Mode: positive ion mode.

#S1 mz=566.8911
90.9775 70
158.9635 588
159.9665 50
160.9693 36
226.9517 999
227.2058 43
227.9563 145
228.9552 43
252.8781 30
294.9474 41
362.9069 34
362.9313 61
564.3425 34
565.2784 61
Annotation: Likely inorganic or metal-containing ion. Estimated probability 0.80. RT = 2283 s

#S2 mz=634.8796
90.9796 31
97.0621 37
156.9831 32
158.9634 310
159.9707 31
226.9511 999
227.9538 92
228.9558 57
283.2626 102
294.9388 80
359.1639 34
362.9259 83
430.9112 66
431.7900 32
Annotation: Likely inorganic or metal-containing ion. Estimated probability 0.80. RT = 2283 s

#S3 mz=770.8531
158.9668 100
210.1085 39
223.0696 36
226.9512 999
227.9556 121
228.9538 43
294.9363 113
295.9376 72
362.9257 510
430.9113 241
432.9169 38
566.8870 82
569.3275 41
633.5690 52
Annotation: Reads as salt cluster ion (C11H7O18F6Na10+). Estimated probability 0.90. RT = 2283 s

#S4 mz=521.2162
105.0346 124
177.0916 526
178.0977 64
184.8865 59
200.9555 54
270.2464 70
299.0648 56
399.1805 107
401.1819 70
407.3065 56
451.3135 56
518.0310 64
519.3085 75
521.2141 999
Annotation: Ion formula probably C28H34NaO8+. A better scan would help confirm this. RT = 2284 s

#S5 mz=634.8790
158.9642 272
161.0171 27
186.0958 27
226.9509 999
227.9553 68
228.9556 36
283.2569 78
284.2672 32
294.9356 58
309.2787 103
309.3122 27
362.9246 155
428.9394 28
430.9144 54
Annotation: Likely inorganic or metal-containing ion. Estimated probability 0.80. RT = 2285 s

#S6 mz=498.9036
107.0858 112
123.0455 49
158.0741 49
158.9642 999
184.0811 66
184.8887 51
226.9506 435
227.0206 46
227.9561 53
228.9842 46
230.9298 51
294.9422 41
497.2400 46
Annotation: Likely inorganic or metal-containing ion. Estimated probability 0.80. RT = 2286 s

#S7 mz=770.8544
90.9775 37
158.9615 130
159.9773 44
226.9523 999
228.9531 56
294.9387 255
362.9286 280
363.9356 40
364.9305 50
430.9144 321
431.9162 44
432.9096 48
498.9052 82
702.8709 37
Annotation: Reads as salt cluster ion (C11H7O18F6Na10+). A better scan would help confirm this. Estimated probability 0.88. RT = 2286 s

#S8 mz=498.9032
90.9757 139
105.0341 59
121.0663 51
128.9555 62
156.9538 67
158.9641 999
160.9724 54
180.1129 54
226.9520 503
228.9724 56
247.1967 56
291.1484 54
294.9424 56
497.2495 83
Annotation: Likely inorganic or metal-containing ion. Estimated probability 0.80. RT = 2287 s

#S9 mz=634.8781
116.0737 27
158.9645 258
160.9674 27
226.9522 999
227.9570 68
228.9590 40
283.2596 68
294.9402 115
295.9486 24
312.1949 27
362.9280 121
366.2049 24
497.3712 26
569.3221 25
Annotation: Likely inorganic or metal-containing ion. Estimated probability 0.80. RT = 2287 s

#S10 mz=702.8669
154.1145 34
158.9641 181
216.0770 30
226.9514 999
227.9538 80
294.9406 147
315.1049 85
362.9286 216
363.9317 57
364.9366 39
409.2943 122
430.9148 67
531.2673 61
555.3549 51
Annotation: Reads as salt cluster ion (C7H14O21P2Na9+). Estimated probability 0.82. RT = 2287 s

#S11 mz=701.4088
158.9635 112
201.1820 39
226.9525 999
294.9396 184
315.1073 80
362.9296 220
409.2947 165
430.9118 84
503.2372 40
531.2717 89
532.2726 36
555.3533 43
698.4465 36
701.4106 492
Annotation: Ion formula probably C34H62NaO13+. A better scan would help confirm this. Much of the strong signal is not assigned to this ion. RT = 2288 s

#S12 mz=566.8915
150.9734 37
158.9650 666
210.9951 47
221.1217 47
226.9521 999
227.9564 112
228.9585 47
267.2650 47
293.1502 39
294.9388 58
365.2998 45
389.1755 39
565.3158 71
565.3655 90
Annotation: Likely inorganic or metal-containing ion. Estimated probability 0.80. RT = 2289 s

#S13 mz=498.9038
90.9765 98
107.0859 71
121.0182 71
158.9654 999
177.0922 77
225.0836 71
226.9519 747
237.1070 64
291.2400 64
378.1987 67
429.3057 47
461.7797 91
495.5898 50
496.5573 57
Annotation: Likely inorganic or metal-containing ion. Estimated probability 0.80. RT = 2289 s

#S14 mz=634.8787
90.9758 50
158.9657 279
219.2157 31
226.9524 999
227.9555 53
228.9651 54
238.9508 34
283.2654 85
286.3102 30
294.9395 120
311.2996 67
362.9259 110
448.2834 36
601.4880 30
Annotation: Likely inorganic or metal-containing ion. Estimated probability 0.80. RT = 2289 s

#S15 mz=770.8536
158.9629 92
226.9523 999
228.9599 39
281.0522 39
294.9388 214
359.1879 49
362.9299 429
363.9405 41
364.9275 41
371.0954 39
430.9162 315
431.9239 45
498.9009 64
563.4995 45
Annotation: Reads as salt cluster ion (C11H7O18F6Na10+). Estimated probability 0.90. RT = 2289 s

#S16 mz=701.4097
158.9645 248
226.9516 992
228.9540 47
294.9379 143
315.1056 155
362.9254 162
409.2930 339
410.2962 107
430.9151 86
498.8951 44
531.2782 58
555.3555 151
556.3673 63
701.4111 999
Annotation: Ion formula probably C34H62NaO13+. A better scan would help confirm this. RT = 2290 s

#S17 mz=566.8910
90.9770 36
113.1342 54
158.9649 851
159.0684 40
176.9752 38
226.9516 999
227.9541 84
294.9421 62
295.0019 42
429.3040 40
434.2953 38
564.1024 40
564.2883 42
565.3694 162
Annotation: Likely inorganic or metal-containing ion. Estimated probability 0.80. RT = 2290 s

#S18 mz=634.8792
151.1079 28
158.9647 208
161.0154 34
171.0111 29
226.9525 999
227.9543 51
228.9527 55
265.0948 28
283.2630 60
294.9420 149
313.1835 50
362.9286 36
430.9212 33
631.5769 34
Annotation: Likely inorganic or metal-containing ion. Estimated probability 0.80. RT = 2290 s

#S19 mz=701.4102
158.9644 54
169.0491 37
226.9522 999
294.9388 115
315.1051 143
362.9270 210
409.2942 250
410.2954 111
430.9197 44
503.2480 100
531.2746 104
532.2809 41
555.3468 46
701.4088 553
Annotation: Composition C34H62NaO13+; not identified further. Much of the strong signal is not assigned to this ion. RT = 2291 s

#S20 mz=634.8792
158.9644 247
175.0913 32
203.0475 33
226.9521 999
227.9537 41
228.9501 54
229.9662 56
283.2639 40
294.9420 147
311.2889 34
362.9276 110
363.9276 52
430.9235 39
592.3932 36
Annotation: Likely inorganic or metal-containing ion. Estimated probability 0.80. RT = 2292 s

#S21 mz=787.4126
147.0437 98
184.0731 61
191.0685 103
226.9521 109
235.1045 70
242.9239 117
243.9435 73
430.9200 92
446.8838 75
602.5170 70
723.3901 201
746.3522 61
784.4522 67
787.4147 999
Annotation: Losses from the precursor: CH2O2 + H2O to 723.3901. RT = 2292 s

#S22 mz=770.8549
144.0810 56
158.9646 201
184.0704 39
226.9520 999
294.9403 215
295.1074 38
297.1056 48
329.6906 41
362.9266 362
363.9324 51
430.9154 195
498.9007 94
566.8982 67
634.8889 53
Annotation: Reads as salt cluster ion (C11H7O18F6Na10+). Estimated probability 0.90. RT = 2292 s

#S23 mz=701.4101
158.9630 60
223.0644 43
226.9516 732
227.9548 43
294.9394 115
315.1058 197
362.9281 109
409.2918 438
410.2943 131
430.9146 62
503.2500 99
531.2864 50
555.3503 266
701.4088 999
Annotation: Composition C34H62NaO13+; not identified further. RT = 2293 s

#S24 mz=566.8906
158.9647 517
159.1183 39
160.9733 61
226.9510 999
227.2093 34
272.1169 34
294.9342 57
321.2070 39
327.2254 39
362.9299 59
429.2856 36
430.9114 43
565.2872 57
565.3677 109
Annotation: Likely inorganic or metal-containing ion. Estimated probability 0.80. RT = 2293 s

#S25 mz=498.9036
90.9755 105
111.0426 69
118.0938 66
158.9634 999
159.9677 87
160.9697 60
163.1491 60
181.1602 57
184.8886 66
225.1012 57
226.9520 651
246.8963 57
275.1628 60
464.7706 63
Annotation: Likely inorganic or metal-containing ion. Estimated probability 0.80. RT = 2293 s

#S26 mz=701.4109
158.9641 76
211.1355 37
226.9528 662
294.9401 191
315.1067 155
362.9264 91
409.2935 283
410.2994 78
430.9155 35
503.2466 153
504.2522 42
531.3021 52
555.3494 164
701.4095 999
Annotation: Composition C34H62NaO13+; not identified further. RT = 2295 s

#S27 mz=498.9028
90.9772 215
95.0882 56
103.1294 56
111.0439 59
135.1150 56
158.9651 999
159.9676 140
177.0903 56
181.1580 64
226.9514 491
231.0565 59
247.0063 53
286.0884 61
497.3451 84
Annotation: Likely inorganic or metal-containing ion. Estimated probability 0.80. RT = 2296 s

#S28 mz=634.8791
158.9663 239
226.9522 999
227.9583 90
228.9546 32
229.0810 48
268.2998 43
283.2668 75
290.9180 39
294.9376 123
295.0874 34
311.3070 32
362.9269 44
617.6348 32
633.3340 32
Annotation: Likely inorganic or metal-containing ion. Estimated probability 0.80. RT = 2296 s

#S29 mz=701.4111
158.9642 118
226.9524 629
294.9382 142
315.1064 303 C14H19O8+
316.1053 53
333.1183 72 C14H21O9+
362.9289 203
409.2952 327 C24H41O5+
410.2990 126
430.9205 84
503.2493 157 C24H39O11+ (C10H23NaO2 lost)
555.3542 335 C30H51O9+ (C4H11NaO4 lost)
556.3558 50
701.4105 999 C34H62NaO13+ (precursor)
Annotation: Ion C34H62NaO13+, likely [M+Na]+ of C34H62O13; structure open. Likely class: Fatty Acyls. Estimated probability 0.96. RT = 2297 s.
Candidates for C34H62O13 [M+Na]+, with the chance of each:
  CCCCCCCCCC(CC(=O)O)OC(=O)CC(CCCCCCC)OC1OC(C)C(O)C(O)C1OC1OC(C)C(O)C(O)C1O 43%
  CCCCCCCCCC(CC(=O)OC(CCCCCCC)CC(=O)O)OC1OC(C)C(O)C(O)C1OC1OC(C)C(O)C(O)C1O 8%
  not listed 49%

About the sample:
Sample origin: Pseudomonas aeruginosa
MS platform: maXis
Preparation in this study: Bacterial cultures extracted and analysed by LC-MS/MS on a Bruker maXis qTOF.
Strain: PAO1 phzF2 transposon mutant
Genotype: phzF2 transposon insertion mutant
Data set: Paeruginosa PAO1 - PhzF2 metabolomics
